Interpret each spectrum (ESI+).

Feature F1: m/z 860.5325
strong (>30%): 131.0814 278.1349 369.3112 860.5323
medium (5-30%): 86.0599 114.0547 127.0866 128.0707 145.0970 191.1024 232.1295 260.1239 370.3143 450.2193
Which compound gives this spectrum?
C40H74N7O13+; most likely C40H73N7O13 as [M+H]+. No structure assigned. tR 738 s.
Structure candidates for C40H73N7O13 [M+H]+, most likely first: CCCCCCCCCCCCCCCC(=O)NC(CCCN(O)C(C)=O)C(=O)NC(CCCN(O)C(C)=O)C(=O)NC(CO)C(=O)NC(CCCN(O)C(C)=O)C(=O)O (in silico) 0.20 | none of these 0.80
Annotated peaks: 860.5323: C40H74N7O13+ (precursor) | 369.3112: C21H41N2O3+ | 260.1239: C10H18N3O5+ | 191.1024: C7H15N2O4+ | 145.0970: C6H13N2O2+ | 131.0814: C5H11N2O2+ | 128.0707: C6H10NO2+ | 127.0866: C6H11N2O+ | 114.0547: C5H8NO2+ | 86.0599: C4H8NO+

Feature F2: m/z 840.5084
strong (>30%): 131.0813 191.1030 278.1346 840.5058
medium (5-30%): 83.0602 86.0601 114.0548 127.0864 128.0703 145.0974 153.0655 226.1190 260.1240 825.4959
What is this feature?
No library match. No confident formula. Low-mass fragments fit 153.0655 C7H9N2O2+, 145.0974 C6H13N2O2+, 131.0813 C5H11N2O2+, 128.0703 C6H10NO2+, 127.0864 C6H11N2O+, 114.0548 C5H8NO2+, 86.0601 C4H8NO+, 83.0602 C4H7N2+. tR 746 s.

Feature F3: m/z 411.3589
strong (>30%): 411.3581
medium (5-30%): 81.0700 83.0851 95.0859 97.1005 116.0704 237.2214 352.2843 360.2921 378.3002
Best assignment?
Ion formula probably C24H47N2O3+. tR 767 s.
Annotated peaks: 411.3581: C24H47N2O3+ (precursor) | 352.2843: C21H38NO3+ loss of C3H9N | 237.2214: C16H29O+ loss of C8H18N2O2 | 116.0704: C5H10NO2+ | 97.1005: C7H13+ | 95.0859: C7H11+ | 83.0851: C6H11+ | 81.0700: C6H9+

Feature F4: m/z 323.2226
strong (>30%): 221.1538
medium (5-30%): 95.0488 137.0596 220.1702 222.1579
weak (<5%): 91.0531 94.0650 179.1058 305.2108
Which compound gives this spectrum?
Ion formula probably C19H31O4+. tR 772 s.
Annotated peaks: 221.1538: C14H21O2+ loss of C5H10O2 | 137.0596: C8H9O2+ loss of C11H22O2 | 95.0488: C6H7O+

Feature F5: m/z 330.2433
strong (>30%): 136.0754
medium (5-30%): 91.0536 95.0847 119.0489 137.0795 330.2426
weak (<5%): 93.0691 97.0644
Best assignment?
Ion formula probably C21H32NO2+. tR 822 s.
Annotated peaks: 330.2426: C21H32NO2+ (precursor) | 136.0754: C8H10NO+ loss of C13H22O | 119.0489: C8H7O+ | 95.0847: C7H11+ | 91.0536: C7H7+

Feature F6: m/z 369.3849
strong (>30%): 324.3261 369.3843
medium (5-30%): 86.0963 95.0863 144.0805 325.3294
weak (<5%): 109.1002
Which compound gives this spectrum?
Likely Stearamidopropyl dimethylamine, CCCCCCCCCCCCCCCCCC(=O)NCCCN(C)C or a close isomer (C23H48N2O, [M+H]+). tR 905 s.
Structure candidates for C23H48N2O [M+H]+, most likely first: Stearamidopropyl dimethylamine, CCCCCCCCCCCCCCCCCC(=O)NCCCN(C)C 0.77 | N-[3-(dimethylamino)propyl]-16-methylheptadecanamide, CC(C)CCCCCCCCCCCCCCC(=O)NCCCN(C)C 0.03 | none of these 0.20
Annotated peaks: 369.3843: C23H49N2O+ (precursor) | 324.3261: C21H42NO+ loss of C2H7N | 109.1002: C8H13+ | 95.0863: C7H11+ | 86.0963: C5H12N+

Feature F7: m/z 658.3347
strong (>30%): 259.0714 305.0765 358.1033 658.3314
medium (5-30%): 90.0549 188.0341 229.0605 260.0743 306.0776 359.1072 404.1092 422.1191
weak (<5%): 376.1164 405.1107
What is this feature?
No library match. Ranked ion formulas (unconfirmed): C34H48N3O10+, score 0.14. Low-mass fragments fit 90.0549 C3H8NO2+. tR 934 s.

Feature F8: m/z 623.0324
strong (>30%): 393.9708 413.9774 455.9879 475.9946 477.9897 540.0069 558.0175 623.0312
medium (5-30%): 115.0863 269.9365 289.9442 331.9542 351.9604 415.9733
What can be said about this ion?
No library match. No confident formula. Low-mass fragments fit 115.0863 C5H11N2O+. tR 935 s.

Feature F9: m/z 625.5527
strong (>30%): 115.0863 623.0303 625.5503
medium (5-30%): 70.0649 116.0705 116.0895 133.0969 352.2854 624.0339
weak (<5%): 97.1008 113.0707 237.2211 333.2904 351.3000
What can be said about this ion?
C37H73N2O5+; most likely C37H72N2O5 as [M+H]+. No structure assigned. tR 945 s.
Structure candidates for C37H72N2O5 [M+H]+, most likely first: CCCCCCCCCCCCCCCC(=O)OC(CCCCCCCCCCCCC)CC(=O)NC(CCCN)C(=O)O 0.20 | CCCCCCCCCCCCCCCC(=O)OC(CCCCCCCC)CCCCCCC(=O)NC(CCCN)C(=O)O 0.05 | none of these 0.75
Annotated peaks: 625.5503: C37H73N2O5+ (precursor) | 352.2854: C21H38NO3+ | 351.3000: C21H39N2O2+ | 333.2904: C21H37N2O+ | 133.0969: C5H13N2O2+ | 116.0705: C5H10NO2+ | 115.0863: C5H11N2O+ | 113.0707: C5H9N2O+ | 70.0649: C4H8N+

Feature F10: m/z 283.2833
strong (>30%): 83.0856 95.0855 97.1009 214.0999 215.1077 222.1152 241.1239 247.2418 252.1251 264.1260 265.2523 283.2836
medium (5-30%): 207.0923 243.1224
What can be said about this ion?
Composition C18H36NO+; not identified further. Class: Fatty Acyls. What was isolated is the M+1 isotope of that ion. tR 946 s.

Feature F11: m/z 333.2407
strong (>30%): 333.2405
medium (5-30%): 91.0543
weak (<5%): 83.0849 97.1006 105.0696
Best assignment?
Tentatively the lipid FA 18:2;O methyl ester (C19H34O3, [M+Na]+). This ion alone may not settle the call. tR 947 s.
Annotated peaks: 333.2405: C19H34NaO3+ (precursor) | 105.0696: C8H9+ | 97.1006: C7H13+ | 91.0543: C7H7+ | 83.0849: C6H11+

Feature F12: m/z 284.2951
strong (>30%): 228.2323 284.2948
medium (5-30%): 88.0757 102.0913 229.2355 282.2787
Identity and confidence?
C18H38NO+; most likely C18H37NO as [M+H]+. No structure assigned. tR 971 s.
Structure candidates for C18H37NO [M+H]+, most likely first: N-butyltetradecanamide, CCCCCCCCCCCCCC(=O)NCCCC 0.09 | N-(2-methylpropyl)tetradecanamide, CCCCCCCCCCCCCC(=O)NCC(C)C (in silico) 0.05 | none of these 0.86
Annotated peaks: 284.2948: C18H38NO+ (precursor) | 228.2323: C14H30NO+ loss of C4H8 | 102.0913: C5H12NO+ loss of C13H26 | 88.0757: C4H10NO+ loss of C14H28

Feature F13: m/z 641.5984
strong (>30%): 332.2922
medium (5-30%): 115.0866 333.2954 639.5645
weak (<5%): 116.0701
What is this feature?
Ion formula probably C40H78N2NaO2+. This ion alone may not settle the call. tR 995 s.
Annotated peaks: 332.2922: C20H39NNaO+ | 115.0866: C5H11N2O+

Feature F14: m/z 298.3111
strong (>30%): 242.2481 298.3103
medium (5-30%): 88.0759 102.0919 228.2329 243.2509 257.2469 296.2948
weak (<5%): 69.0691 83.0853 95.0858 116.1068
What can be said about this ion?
[M+H]+ of C19H39NO; a weak lead is Hexadecanoic acid propylamide, CCCCCCCCCCCCCCCC(=O)NCCC or something close to it. Class: Fatty Acyls. tR 1007 s.
Annotated peaks: 298.3103: C19H40NO+ (precursor) | 242.2481: C15H32NO+ loss of C4H8 | 228.2329: C14H30NO+ loss of C5H10 | 116.1068: C6H14NO+ loss of C13H26 | 102.0919: C5H12NO+ loss of C14H28 | 95.0858: C7H11+ | 88.0759: C4H10NO+ | 83.0853: C6H11+ | 69.0691: C5H9+

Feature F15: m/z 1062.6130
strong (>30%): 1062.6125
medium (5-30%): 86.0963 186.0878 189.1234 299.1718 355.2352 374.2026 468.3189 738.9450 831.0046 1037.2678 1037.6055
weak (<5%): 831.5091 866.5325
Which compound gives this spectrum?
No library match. No confident formula. Low-mass fragments fit 86.0963 C5H12N+. tR 1021 s.

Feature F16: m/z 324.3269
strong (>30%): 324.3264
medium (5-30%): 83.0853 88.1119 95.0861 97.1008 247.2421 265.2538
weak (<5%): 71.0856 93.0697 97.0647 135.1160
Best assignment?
Composition C21H42NO+; not identified further. tR 1025 s.
Annotated peaks: 324.3264: C21H42NO+ (precursor) | 247.2421: C18H31+ loss of C3H11NO | 135.1160: C10H15+ loss of C11H27NO | 97.1008: C7H13+ | 97.0647: C6H9O+ | 95.0861: C7H11+ | 93.0697: C7H9+ | 88.1119: C5H14N+ | 83.0853: C6H11+ | 71.0856: C5H11+

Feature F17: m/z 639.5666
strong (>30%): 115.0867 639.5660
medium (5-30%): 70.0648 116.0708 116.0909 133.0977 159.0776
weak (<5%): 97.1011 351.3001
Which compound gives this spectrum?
C38H75N2O5+; most likely C38H74N2O5 as [M+H]+. No structure assigned. Class: Carboxylic acids and derivatives. tR 1108 s.
Structure candidates for C38H74N2O5 [M+H]+, most likely first: CCCCCCCCCCCCCCCCC(=O)OC(CCCCCCCCCCCCC)CC(=O)NC(CCCN)C(=O)O (in silico) 0.08 | CCCCCCCCCCCCCCCCC(=O)OC(CCCCCCCC)CCCCCCC(=O)NC(CCCN)C(=O)O 0.03 | CC(C)CCCCCCCCCCCCCC(=O)OC(CCCCCCCCCCC(C)C)CC(=O)NC(CCCN)C(=O)O (in silico) 0.03 | none of these 0.86
Annotated peaks: 639.5660: C38H75N2O5+ (precursor) | 351.3001: C21H39N2O2+ | 133.0977: C5H13N2O2+ | 116.0708: C5H10NO2+ | 115.0867: C5H11N2O+ | 70.0648: C4H8N+

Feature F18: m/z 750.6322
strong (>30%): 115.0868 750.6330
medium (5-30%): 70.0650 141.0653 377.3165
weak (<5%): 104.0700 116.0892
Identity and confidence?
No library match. No confident formula. Low-mass fragments fit 141.0653 C6H9N2O2+, 115.0868 C5H11N2O+, 70.0650 C4H8N+. tR 1118 s.

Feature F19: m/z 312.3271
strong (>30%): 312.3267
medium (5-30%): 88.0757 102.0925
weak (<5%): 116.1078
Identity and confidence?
C20H42NO+; most likely C20H41NO as [M+H]+. No structure assigned. tR 1126 s.
Structure candidates for C20H41NO [M+H]+, most likely first: 4-hexadecylmorpholine, CCCCCCCCCCCCCCCCN1CCOCC1 0.30 | Icosanamide, CCCCCCCCCCCCCCCCCCCC(N)=O 0.12 | N-octadecylacetamide, CCCCCCCCCCCCCCCCCCNC(C)=O 0.10 | N-hexadecylbutanamide, CCCCCCCCCCCCCCCCNC(=O)CCC 0.05 | amylamine-C15:0, CCCCCCCCCCCCCCC(=O)NCCCCC 0.03 | none of these 0.40
Annotated peaks: 312.3267: C20H42NO+ (precursor) | 116.1078: C6H14NO+ loss of C14H28 | 88.0757: C4H10NO+

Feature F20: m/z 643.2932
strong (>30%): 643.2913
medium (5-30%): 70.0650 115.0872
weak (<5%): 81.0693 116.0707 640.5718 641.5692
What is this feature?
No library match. No confident formula. Low-mass fragments fit 116.0707 C5H10NO2+, 81.0693 C6H9+, 70.0650 C4H8N+. tR 1142 s.

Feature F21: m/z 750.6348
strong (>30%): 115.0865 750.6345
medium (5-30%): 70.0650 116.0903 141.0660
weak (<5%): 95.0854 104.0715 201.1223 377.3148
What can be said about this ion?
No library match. No confident formula. Low-mass fragments fit 141.0660 C6H9N2O2+, 115.0865 C5H11N2O+, 70.0650 C4H8N+. tR 1166 s.

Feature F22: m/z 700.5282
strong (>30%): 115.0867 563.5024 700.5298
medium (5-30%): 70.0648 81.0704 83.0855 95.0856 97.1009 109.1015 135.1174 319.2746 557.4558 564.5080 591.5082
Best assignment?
Ion formula probably C39H75NO7P+. tR 1169 s.
Annotated peaks: 700.5298: C39H75NO7P+ (precursor) | 563.5024: C36H67O4+ loss of C3H8NO3P | 557.4558: C36H61O4+ loss of C3H14NO3P | 135.1174: C10H15+ | 109.1015: C8H13+ | 97.1009: C7H13+ | 95.0856: C7H11+ | 83.0855: C6H11+ | 81.0704: C6H9+ | 70.0648: C4H8N+

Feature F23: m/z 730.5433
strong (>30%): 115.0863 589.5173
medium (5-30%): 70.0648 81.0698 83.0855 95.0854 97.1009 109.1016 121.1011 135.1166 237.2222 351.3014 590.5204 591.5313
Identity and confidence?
Ion formula probably C40H77NO8P+. tR 1180 s.

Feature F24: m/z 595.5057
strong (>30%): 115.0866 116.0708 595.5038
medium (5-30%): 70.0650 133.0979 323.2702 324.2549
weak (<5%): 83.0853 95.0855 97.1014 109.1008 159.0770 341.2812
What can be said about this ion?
C35H67N2O5+; most likely C35H66N2O5 as [M+H]+. No structure assigned. tR 1187 s.
Structure candidates for C35H66N2O5 [M+H]+, most likely first: CCCCCCC=CCCCCCCCC(=O)OC(CCCCCC)CCCCCCC(=O)NC(CCCN)C(=O)O 0.30 | CCCCC=CCCCCCCCC(=O)OC(CCCCCCCC)CCCCCCC(=O)NC(CCCN)C(=O)O 0.07 | none of these 0.63
Annotated peaks: 595.5038: C35H67N2O5+ (precursor) | 323.2702: C19H35N2O2+ | 159.0770: C6H11N2O3+ | 133.0979: C5H13N2O2+ | 116.0708: C5H10NO2+ | 115.0866: C5H11N2O+ | 70.0650: C4H8N+

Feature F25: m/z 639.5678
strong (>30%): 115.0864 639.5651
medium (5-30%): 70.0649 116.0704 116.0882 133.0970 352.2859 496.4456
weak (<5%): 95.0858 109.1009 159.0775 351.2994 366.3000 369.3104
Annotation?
C38H75N2O5+; most likely C38H74N2O5 as [M+H]+. No structure assigned. tR 1192 s.
Structure candidates for C38H74N2O5 [M+H]+, most likely first: CCCCCCCCCCCCCCCCC(=O)OC(CCCCCCCCCCCCC)CC(=O)NC(CCCN)C(=O)O (in silico) 0.08 | CCCCCCCCCCCCCCCCC(=O)OC(CCCCCCCC)CCCCCCC(=O)NC(CCCN)C(=O)O 0.03 | CC(C)CCCCCCCCCCCCCC(=O)OC(CCCCCCCCCCC(C)C)CC(=O)NC(CCCN)C(=O)O (in silico) 0.03 | none of these 0.86
Annotated peaks: 639.5651: C38H75N2O5+ (precursor) | 369.3104: C21H41N2O3+ | 366.3000: C22H40NO3+ | 133.0970: C5H13N2O2+ | 116.0704: C5H10NO2+ | 115.0864: C5H11N2O+ | 70.0649: C4H8N+

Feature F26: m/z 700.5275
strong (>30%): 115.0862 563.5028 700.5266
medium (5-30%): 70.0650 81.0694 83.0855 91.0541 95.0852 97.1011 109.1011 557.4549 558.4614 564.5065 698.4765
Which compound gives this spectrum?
Ion formula probably C39H75NO7P+. tR 1193 s.
Annotated peaks: 700.5266: C39H75NO7P+ (precursor) | 563.5028: C36H67O4+ loss of C3H8NO3P | 557.4549: C36H61O4+ loss of C3H14NO3P | 109.1011: C8H13+ | 97.1011: C7H13+ | 95.0852: C7H11+ | 91.0541: C7H7+ | 83.0855: C6H11+ | 81.0694: C6H9+ | 70.0650: C4H8N+

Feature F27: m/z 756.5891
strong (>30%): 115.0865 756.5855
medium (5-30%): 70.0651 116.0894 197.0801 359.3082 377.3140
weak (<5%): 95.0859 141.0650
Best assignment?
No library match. No confident formula. Low-mass fragments fit 115.0865 C5H11N2O+, 70.0651 C4H8N+. tR 1193 s.

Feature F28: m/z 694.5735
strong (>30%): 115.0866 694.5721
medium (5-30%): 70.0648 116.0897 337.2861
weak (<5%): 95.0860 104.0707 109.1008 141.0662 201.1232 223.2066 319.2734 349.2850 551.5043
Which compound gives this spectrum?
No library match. Ranked ion formulas (unconfirmed): C40H76N3O6+, score 0.08. Low-mass fragments fit 115.0866 C5H11N2O+, 70.0648 C4H8N+. tR 1203 s.

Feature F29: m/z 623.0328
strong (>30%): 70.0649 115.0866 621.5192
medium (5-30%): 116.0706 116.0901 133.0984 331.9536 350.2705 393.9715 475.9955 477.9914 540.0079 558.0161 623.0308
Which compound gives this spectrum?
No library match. No confident formula. Low-mass fragments fit 116.0706 C5H10NO2+, 115.0866 C5H11N2O+, 70.0649 C4H8N+. tR 1208 s.

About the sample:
Source: Vibrio coralliilyticus
Mass spectrometer: impact II
Sample: extract: dried (lyophilized) material; material: bacterial culture from coral isolate
Keywords: microbeMAAST, Burkholderia, Virbrio
